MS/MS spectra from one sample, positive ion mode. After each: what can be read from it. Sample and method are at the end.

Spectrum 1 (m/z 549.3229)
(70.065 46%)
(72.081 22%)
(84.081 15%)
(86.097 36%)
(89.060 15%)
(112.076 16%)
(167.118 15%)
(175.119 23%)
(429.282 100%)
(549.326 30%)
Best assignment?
By mass alone: 167.118 C9H15N2O+, 89.060 C4H9O2+, 86.097 C5H12N+, 84.081 C5H10N+, 72.081 C4H10N+, 70.065 C4H8N+. Commonly read as 89.060 (polyethylene glycol unit), 86.097 (leucine or isoleucine immonium), 84.081 (lysine or pipecolate immonium), though other structures fit. Retention time: 2.4 min.

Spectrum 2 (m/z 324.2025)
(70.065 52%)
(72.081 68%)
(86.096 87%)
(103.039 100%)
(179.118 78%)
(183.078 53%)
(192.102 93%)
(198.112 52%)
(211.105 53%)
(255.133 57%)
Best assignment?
By mass alone: 103.039 C4H7O3+, 86.096 C5H12N+, 72.081 C4H10N+, 70.065 C4H8N+. Commonly read as 86.096 (leucine or isoleucine immonium), 70.065 (proline immonium), though other structures fit. Retention time: 2.1 min.

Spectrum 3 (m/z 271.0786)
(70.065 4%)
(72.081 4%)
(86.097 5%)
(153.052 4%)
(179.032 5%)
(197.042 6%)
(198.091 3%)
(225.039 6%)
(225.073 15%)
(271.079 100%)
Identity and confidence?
Mass differences fit CH2O2 to 225.073. By mass alone: 70.065 C4H8N+. Commonly read as 70.065 (proline immonium), though other structures fit. Retention time: 2.4 min.

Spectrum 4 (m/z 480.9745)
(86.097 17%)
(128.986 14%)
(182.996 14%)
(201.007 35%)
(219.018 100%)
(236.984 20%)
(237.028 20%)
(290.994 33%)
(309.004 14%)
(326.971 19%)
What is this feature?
By mass alone: 86.097 C5H12N+. Commonly read as 86.097 (leucine or isoleucine immonium), though other structures fit. Retention time: 2.2 min.

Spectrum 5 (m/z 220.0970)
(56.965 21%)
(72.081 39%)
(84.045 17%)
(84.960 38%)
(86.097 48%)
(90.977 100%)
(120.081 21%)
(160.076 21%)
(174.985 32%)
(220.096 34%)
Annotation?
Tentative composition C12H14NO3+. Retention time: 1.8 min.

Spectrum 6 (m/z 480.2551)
(70.065 38%) C4H8N+
(72.081 54%) C4H10N+
(86.097 100%) C5H12N+
(128.107 34%) C7H14NO+
(136.076 46%) C8H10NO+
(159.113 40%) C7H15N2O2+
(173.129 63%) C8H17N2O2+
(201.124 59%) C9H17N2O3+
(215.139 40%) C10H19N2O3+
(227.176 34%) C12H23N2O2+
What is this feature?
Tentative composition C20H38N3O10+. Another ion of the same compound would help confirm this. Retention time: 2.3 min.

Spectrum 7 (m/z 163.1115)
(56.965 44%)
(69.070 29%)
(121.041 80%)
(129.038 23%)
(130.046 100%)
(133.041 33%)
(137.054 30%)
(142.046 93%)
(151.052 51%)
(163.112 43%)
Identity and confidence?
Composition C11H15O+; not identified further. Much of the strong signal is not assigned to this ion. Retention time: 2.6 min.

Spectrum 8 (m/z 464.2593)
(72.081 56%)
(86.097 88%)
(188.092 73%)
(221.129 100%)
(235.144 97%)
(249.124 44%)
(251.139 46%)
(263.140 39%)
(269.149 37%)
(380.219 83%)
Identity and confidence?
By mass alone: 86.097 C5H12N+, 72.081 C4H10N+. Commonly read as 86.097 (leucine or isoleucine immonium), though other structures fit. Retention time: 2.0 min.

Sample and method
Source: Homo sapiens
Mass spectrometer: Q Exactive
Study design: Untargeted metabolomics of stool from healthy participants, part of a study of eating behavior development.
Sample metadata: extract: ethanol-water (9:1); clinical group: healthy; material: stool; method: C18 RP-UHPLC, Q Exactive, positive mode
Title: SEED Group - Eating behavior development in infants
Keywords: Metabolomics
